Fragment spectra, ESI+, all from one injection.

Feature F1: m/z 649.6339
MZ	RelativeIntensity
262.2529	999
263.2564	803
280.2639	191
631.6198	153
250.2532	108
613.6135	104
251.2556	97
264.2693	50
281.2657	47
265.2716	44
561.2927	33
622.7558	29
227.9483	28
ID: Probably Cer 42:2;O2, C42H81NO3, as [M+H]+. What was isolated is the M+1 isotope of that ion. Confidence 0.89.

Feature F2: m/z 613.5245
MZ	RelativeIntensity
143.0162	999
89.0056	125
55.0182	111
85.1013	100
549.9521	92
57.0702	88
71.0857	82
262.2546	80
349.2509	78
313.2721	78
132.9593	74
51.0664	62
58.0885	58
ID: Low-mass fragments fit 85.1013 C6H13+, 71.0857 C5H11+, 57.0702 C4H9+, 55.0182 C3H3O+.

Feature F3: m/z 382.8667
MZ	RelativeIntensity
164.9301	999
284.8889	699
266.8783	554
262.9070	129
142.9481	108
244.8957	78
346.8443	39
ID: Reads as inorganic or metal-containing ion. Confidence 0.80.

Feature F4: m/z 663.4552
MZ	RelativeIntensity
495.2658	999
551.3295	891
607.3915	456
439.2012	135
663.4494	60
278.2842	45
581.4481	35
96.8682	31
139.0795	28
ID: [M+H]+ of C42H63O4P, probably Tris(2,4-di-tert-butylphenyl)phosphate, CC(C)(C)c1ccc(OP(=O)(Oc2ccc(C(C)(C)C)cc2C(C)(C)C)Oc2ccc(C(C)(C)C)cc2C(C)(C)C)c(C(C)(C)C)c1. Class: Organic phosphoric acids and derivatives. Confidence 0.80.
Fragment ions: m/z 495.2658 C30H40O4P+; m/z 551.3295 C34H48O4P+; m/z 607.3915 C38H56O4P+; m/z 663.4494 C42H64O4P+ precursor
Structure candidates for C42H63O4P [M+H]+, most likely first: Tris(2,4-di-tert-butylphenyl)phosphate, CC(C)(C)c1ccc(OP(=O)(Oc2ccc(C(C)(C)C)cc2C(C)(C)C)Oc2ccc(C(C)(C)C)cc2C(C)(C)C)c(C(C)(C)C)c1, p=80%; tris(3,5-ditert-butylphenyl) phosphate, CC(C)(C)c1cc(OP(=O)(Oc2cc(C(C)(C)C)cc(C(C)(C)C)c2)Oc2cc(C(C)(C)C)cc(C(C)(C)C)c2)cc(C(C)(C)C)c1, p=4%; something else, p=16%

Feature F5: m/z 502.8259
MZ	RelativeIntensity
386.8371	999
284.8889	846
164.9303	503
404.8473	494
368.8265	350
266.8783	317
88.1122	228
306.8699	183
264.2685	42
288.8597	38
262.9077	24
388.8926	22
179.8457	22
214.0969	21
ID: Reads as inorganic or metal-containing ion. Confidence 0.80.

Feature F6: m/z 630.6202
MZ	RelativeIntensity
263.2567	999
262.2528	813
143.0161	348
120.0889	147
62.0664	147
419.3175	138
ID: The ion is C42H80NO2+. This scan alone may not settle the call. Some main peaks are unassigned, so the spectrum may be mixed.

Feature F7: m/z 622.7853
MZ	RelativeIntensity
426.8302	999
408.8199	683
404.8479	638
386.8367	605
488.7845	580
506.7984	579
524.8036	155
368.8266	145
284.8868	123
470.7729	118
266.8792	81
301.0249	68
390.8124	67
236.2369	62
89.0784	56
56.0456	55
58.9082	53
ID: Reads as inorganic or metal-containing ion. Confidence 0.80.

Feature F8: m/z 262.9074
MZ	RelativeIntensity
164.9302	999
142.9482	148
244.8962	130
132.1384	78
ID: Reads as inorganic or metal-containing ion. Confidence 0.80.

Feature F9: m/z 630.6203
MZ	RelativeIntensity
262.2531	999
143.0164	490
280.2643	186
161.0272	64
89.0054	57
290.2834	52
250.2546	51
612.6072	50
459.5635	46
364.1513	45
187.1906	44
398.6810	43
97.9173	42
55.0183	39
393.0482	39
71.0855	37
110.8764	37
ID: Ion C42H80NO2+, likely [M+H-H2O]+ of C42H81NO3; structure open. Class: Sphingolipids. This scan alone may not settle the call. Confidence 0.85.
Fragment ions: m/z 262.2531 C18H32N+; m/z 280.2643 C18H34NO+; m/z 290.2834 C20H36N+; m/z 612.6072 C42H78NO+

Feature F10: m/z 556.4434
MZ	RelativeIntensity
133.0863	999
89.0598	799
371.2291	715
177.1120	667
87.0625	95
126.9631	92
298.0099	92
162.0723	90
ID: [M+NH4]+ of C28H58O9; probably Octaethylene glycol monododecyl ether, CCCCCCCCCCCCOCCOCCOCCOCCOCCOCCOCCOCCO or a near isomer. Class: Organooxygen compounds. Confidence 0.75.
Fragment ions: m/z 89.0598 C4H9O2+; m/z 133.0863 C6H13O3+; m/z 177.1120 C8H17O4+; m/z 371.2291 C16H35O9+
Structure candidates for C28H58O9 [M+NH4]+, most likely first: Octaethylene glycol monododecyl ether, CCCCCCCCCCCCOCCOCCOCCOCCOCCOCCOCCOCCO, p=75%; something else, p=25%

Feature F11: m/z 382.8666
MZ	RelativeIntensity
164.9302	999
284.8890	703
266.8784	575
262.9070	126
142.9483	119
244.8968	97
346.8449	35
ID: Reads as inorganic or metal-containing ion. Confidence 0.80.

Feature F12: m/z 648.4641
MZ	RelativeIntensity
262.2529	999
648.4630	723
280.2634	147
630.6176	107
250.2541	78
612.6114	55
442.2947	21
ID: The ion is C42H64O3P+. What was isolated is the M+1 isotope of that ion.

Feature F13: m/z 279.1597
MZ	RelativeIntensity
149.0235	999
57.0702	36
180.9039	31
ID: Ion C16H23O4+, likely [M+H]+ of C16H22O4; structure open. Class: Benzene and substituted derivatives. Confidence 0.77.
Fragment ions: m/z 149.0235 C8H5O3+
Structure candidates for C16H22O4 [M+H]+, most likely first: Dibutyl phthalate, CCCCOC(=O)c1ccccc1C(=O)OCCCC, p=47%; Octyl hydrogen phthalate, CCCCCCCCOC(=O)c1ccccc1C(=O)O, p=9%; Diisobutyl phthalate, CC(C)COC(=O)c1ccccc1C(=O)OCC(C)C, p=6%; Butyl isobutyl phthalate, CCCCOC(=O)c1ccccc1C(=O)OCC(C)C, p=4%; something else, p=34%

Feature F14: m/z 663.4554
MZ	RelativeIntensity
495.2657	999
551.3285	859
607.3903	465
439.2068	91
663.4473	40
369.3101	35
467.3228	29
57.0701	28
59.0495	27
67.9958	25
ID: [M+H]+ of C42H63O4P, probably Tris(2,4-di-tert-butylphenyl)phosphate, CC(C)(C)c1ccc(OP(=O)(Oc2ccc(C(C)(C)C)cc2C(C)(C)C)Oc2ccc(C(C)(C)C)cc2C(C)(C)C)c(C(C)(C)C)c1. Class: Organic phosphoric acids and derivatives. Confidence 0.80.
Fragment ions: m/z 495.2657 C30H40O4P+; m/z 551.3285 C34H48O4P+; m/z 607.3903 C38H56O4P+; m/z 663.4473 C42H64O4P+ precursor
Structure candidates for C42H63O4P [M+H]+, most likely first: Tris(2,4-di-tert-butylphenyl)phosphate, CC(C)(C)c1ccc(OP(=O)(Oc2ccc(C(C)(C)C)cc2C(C)(C)C)Oc2ccc(C(C)(C)C)cc2C(C)(C)C)c(C(C)(C)C)c1, p=80%; tris(3,5-ditert-butylphenyl) phosphate, CC(C)(C)c1cc(OP(=O)(Oc2cc(C(C)(C)C)cc(C(C)(C)C)c2)Oc2cc(C(C)(C)C)cc(C(C)(C)C)c2)cc(C(C)(C)C)c1, p=4%; something else, p=16%

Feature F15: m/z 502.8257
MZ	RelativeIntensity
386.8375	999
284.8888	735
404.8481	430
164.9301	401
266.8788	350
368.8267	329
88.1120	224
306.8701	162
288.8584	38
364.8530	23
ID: Reads as inorganic or metal-containing ion. Confidence 0.80.

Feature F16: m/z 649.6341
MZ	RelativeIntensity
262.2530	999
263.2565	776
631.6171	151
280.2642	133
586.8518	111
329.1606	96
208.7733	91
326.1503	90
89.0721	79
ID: Probably Cer 42:2;O2, C42H81NO3, as [M+H]+. What was isolated is the M+1 isotope of that ion. Confidence 0.87.

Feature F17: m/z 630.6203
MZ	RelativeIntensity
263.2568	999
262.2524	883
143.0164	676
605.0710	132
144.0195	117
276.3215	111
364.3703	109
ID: Tentative composition C42H80NO2+. This ion alone may not settle the call. Some main peaks are unassigned, so the spectrum may be mixed.

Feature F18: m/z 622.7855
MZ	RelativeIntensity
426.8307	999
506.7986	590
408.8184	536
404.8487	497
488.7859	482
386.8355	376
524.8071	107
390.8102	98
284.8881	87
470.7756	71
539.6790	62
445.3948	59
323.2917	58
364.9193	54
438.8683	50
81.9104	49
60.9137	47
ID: Reads as inorganic or metal-containing ion. Confidence 0.80.

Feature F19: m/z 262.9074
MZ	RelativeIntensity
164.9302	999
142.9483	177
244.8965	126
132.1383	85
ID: Reads as inorganic or metal-containing ion. Confidence 0.80.

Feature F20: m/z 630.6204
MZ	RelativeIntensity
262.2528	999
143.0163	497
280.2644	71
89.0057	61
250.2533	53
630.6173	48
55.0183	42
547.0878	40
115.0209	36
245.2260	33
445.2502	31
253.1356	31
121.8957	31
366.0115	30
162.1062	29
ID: Tentative composition C42H80NO2+. This ion alone may not settle the call. Confidence 0.61.
Fragment ions: m/z 55.0183 C3H3O+; m/z 250.2533 C17H32N+; m/z 262.2528 C18H32N+; m/z 280.2644 C18H34NO+; m/z 630.6173 C42H80NO2+ precursor

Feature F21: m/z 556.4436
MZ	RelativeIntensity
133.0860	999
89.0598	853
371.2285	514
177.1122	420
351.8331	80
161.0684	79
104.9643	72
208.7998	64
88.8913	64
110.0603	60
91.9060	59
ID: [M+NH4]+ of C28H58O9; probably Octaethylene glycol monododecyl ether, CCCCCCCCCCCCOCCOCCOCCOCCOCCOCCOCCOCCO or a near isomer. Class: Organooxygen compounds. Confidence 0.74.
Fragment ions: m/z 89.0598 C4H9O2+; m/z 133.0860 C6H13O3+; m/z 177.1122 C8H17O4+; m/z 371.2285 C16H35O9+
Structure candidates for C28H58O9 [M+NH4]+, most likely first: Octaethylene glycol monododecyl ether, CCCCCCCCCCCCOCCOCCOCCOCCOCCOCCOCCOCCO, p=74%; something else, p=26%

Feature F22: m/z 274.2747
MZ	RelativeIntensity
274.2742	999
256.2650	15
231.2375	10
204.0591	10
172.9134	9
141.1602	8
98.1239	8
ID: The ion is C16H36NO2+.

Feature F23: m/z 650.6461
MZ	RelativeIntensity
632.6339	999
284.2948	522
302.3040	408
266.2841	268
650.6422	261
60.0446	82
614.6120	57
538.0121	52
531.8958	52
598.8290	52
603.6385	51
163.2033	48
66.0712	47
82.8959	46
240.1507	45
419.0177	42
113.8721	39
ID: A weak lead: Cer 42:1;O2, C42H83NO3, [M+H]+. This scan alone may not settle the call. Confidence 0.54.
Fragment ions: m/z 60.0446 C2H6NO+; m/z 266.2841 C18H36N+; m/z 284.2948 C18H38NO+; m/z 632.6339 C42H82NO2+; m/z 650.6422 C42H84NO3+ precursor

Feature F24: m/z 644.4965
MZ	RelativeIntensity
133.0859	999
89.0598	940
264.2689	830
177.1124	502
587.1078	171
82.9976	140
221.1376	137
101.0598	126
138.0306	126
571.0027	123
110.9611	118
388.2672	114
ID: Tentative composition C32H70NO11+. Confidence 0.82.
Fragment ions: m/z 82.9976 H3O5+; m/z 89.0598 C4H9O2+; m/z 101.0598 C5H9O2+; m/z 133.0859 C6H13O3+; m/z 138.0306 C7H6O3+•; m/z 177.1124 C8H17O4+; m/z 221.1376 C10H21O5+; m/z 264.2689 C18H34N+

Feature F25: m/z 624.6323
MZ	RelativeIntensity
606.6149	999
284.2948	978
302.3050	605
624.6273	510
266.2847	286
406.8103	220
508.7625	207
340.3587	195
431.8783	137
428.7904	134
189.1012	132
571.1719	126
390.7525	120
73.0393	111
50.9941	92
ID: The ion is C40H82NO3+.

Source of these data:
Species: Homo sapiens
MS platform: Thermo Q Exactive Orbitrap
Extract: butanol-methanol (1:1)
Method: positive polarity, reversed-phase C18
Material: LNCaP AI cells
Strain: LNCaP AI
This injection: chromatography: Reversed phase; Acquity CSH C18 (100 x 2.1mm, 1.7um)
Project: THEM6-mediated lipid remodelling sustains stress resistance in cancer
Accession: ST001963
